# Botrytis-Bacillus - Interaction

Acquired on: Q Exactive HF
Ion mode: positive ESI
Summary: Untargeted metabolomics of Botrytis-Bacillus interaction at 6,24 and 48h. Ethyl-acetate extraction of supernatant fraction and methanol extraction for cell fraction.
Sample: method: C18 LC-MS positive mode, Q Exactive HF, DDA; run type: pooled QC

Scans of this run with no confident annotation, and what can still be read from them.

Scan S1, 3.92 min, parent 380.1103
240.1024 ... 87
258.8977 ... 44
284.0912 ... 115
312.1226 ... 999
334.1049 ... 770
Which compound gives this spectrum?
Mass differences fit CH2O2 to 334.1049. Ion formula probably C19H19NNaO6+. Another ion of the same compound would help confirm this.

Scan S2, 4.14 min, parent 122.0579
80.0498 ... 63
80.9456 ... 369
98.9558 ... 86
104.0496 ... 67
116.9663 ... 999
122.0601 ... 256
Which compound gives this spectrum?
Reads as inorganic or metal-containing ion.

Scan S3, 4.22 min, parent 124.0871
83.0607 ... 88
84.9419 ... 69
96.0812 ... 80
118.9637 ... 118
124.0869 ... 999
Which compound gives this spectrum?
Ion formula C6H10N3+; adduct and structure open.

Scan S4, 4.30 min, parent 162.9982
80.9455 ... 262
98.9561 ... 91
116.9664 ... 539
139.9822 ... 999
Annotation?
Reads as inorganic or metal-containing ion.

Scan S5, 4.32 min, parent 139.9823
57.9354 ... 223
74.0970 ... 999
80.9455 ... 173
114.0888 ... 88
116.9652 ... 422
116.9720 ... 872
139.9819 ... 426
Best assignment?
Reads as inorganic or metal-containing ion.

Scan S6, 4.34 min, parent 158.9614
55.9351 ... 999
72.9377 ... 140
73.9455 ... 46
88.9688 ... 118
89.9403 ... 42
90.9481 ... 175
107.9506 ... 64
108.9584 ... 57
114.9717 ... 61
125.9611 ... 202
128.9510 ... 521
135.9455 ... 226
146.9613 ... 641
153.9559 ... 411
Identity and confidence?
Reads as inorganic or metal-containing ion.

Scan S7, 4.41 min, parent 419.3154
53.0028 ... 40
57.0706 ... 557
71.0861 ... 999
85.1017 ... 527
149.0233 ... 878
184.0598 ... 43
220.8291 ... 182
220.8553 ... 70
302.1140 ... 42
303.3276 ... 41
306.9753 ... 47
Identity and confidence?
Ion C26H43O4+, likely [M+H]+ of C26H42O4; structure open. Likely class: Benzene and substituted derivatives.
Ranked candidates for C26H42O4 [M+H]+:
- Diisononyl phthalate, CC(C)CCCCCCOC(=O)c1ccccc1C(=O)OCCCCCCC(C)C: 0.30
- Bis(3,5,5-trimethylhexyl) phthalate, CC(CCOC(=O)c1ccccc1C(=O)OCCC(C)CC(C)(C)C)CC(C)(C)C: 0.05
- bis(2,4-dimethylheptyl) benzene-1,2-dicarboxylate, CCCC(C)CC(C)COC(=O)c1ccccc1C(=O)OCC(C)CC(C)CCC: 0.03
- something else: 0.62

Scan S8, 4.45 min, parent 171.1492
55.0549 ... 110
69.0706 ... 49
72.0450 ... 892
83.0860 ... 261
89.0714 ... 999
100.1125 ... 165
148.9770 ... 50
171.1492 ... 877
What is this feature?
Ion C9H19N2O+, likely [M+H]+ of C9H18N2O; structure open.
Ranked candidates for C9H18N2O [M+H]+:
- 3-Cyclohexyl-1,1-dimethylurea, CN(C)C(=O)NC1CCCCC1: 0.28
- something else: 0.72

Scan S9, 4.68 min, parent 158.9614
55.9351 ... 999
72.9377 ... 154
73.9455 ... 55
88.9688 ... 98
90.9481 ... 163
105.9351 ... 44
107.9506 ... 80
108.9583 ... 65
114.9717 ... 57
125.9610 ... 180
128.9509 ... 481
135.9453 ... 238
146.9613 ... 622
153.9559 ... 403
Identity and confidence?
Reads as inorganic or metal-containing ion.

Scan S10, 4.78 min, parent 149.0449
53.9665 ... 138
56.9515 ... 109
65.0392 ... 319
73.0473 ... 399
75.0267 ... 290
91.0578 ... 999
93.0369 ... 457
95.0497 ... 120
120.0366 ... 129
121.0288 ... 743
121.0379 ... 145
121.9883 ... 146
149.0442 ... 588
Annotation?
By mass alone: 95.0497 C6H7O+. No formula scored well. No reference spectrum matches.

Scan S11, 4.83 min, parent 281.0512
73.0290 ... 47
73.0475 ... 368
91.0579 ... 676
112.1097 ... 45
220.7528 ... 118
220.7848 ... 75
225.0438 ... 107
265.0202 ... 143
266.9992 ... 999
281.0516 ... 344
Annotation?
Reads as siloxane background ion.

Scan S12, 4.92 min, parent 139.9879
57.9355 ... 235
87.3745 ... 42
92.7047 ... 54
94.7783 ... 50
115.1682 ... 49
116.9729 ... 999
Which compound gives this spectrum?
Reads as inorganic or metal-containing ion. A better scan would help confirm this.

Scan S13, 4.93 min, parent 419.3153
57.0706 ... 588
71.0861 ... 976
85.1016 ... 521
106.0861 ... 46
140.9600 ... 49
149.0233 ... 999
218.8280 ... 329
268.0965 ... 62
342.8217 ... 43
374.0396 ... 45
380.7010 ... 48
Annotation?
Ion C26H43O4+, likely [M+H]+ of C26H42O4; structure open.
Ranked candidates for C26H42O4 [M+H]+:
- Diisononyl phthalate, CC(C)CCCCCCOC(=O)c1ccccc1C(=O)OCCCCCCC(C)C: 0.30
- Bis(3,5,5-trimethylhexyl) phthalate, CC(CCOC(=O)c1ccccc1C(=O)OCCC(C)CC(C)(C)C)CC(C)(C)C: 0.05
- bis(2,4-dimethylheptyl) benzene-1,2-dicarboxylate, CCCC(C)CC(C)COC(=O)c1ccccc1C(=O)OCC(C)CC(C)CCC: 0.03
- something else: 0.62

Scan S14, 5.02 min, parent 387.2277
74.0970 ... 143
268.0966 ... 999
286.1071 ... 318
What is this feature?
By mass alone: 74.0970 C4H12N+. Ranked ion formulas (unconfirmed): C22H31N2O4+ (37% of fragment height). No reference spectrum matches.

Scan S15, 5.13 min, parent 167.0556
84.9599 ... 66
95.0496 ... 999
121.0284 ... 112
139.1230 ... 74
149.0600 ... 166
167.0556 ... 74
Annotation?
No formula scored well. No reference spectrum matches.

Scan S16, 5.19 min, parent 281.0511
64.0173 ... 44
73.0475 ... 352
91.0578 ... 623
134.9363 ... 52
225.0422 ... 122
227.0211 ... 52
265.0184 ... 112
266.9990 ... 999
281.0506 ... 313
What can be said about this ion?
Reads as siloxane background ion.

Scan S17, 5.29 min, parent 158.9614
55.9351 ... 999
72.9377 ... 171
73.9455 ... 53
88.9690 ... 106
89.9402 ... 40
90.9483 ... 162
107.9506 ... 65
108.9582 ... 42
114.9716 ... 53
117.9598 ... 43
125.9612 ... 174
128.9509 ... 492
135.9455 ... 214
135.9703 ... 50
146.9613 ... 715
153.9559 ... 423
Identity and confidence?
Reads as inorganic or metal-containing ion.

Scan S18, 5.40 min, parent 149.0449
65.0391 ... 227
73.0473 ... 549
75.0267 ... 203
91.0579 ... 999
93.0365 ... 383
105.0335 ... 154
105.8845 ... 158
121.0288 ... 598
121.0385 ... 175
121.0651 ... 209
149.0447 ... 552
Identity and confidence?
No formula scored well. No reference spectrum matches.

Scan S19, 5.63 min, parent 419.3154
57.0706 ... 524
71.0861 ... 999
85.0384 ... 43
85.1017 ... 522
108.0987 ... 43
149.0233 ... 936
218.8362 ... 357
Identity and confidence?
Ion C26H43O4+, likely [M+H]+ of C26H42O4; structure open. Likely class: Benzene and substituted derivatives.
Ranked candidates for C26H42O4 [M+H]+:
- Diisononyl phthalate, CC(C)CCCCCCOC(=O)c1ccccc1C(=O)OCCCCCCC(C)C: 0.30
- Bis(3,5,5-trimethylhexyl) phthalate, CC(CCOC(=O)c1ccccc1C(=O)OCCC(C)CC(C)(C)C)CC(C)(C)C: 0.05
- bis(2,4-dimethylheptyl) benzene-1,2-dicarboxylate, CCCC(C)CC(C)COC(=O)c1ccccc1C(=O)OCC(C)CC(C)CCC: 0.03
- something else: 0.62

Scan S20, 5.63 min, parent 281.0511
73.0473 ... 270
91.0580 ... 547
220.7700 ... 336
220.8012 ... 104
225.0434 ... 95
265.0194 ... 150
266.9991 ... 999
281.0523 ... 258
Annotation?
Reads as siloxane background ion.

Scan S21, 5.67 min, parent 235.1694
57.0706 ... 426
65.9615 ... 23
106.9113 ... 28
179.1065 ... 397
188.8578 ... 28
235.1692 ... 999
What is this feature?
Mass differences fit C4H8 to 179.1065. Ion C15H23O2+, likely [M+H]+ of C15H22O2; structure open.
Ranked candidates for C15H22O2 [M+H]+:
- 3,5-Ditert-butyl-4-hydroxybenzaldehyde, CC(C)(C)c1cc(C=O)cc(C(C)(C)C)c1O: 0.44
- 3,5-Di-tert-butylsalicylaldehyde, CC(C)(C)c1cc(C=O)c(O)c(C(C)(C)C)c1: 0.08
- something else: 0.48

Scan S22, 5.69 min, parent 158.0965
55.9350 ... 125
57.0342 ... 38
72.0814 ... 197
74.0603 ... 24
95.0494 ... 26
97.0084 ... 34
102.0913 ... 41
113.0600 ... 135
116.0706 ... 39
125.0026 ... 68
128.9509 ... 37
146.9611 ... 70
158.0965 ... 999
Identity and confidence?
Ion formula probably C11H12N+. Possibly formed in the source.

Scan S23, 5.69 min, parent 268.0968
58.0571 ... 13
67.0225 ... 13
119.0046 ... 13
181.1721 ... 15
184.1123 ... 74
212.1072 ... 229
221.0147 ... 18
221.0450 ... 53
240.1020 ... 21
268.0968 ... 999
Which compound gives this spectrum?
Assigned ions: 212.1072 C14H14NO+, 184.1123 C13H14N+. Ion formula C16H14NO3+; adduct and structure open. Likely class: Coumarins and derivatives.
Ranked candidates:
- Coumarin 343, O=C(O)c1cc2cc3c4c(c2oc1=O)CCCN4CCC3 as [M+H-H2O]+: 0.30
- Cc1cc(=O)oc2c1c(=O)n1c3c(cccc23)CCC1 as [M+H]+: 0.04
- something else: 0.66

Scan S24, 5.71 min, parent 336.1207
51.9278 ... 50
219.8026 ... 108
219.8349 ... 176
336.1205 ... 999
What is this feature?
Ion formula C18H19NNaO4+; adduct and structure open. Another ion of the same compound would help confirm this.

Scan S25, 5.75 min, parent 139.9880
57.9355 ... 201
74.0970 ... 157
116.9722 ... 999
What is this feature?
Reads as inorganic or metal-containing ion.
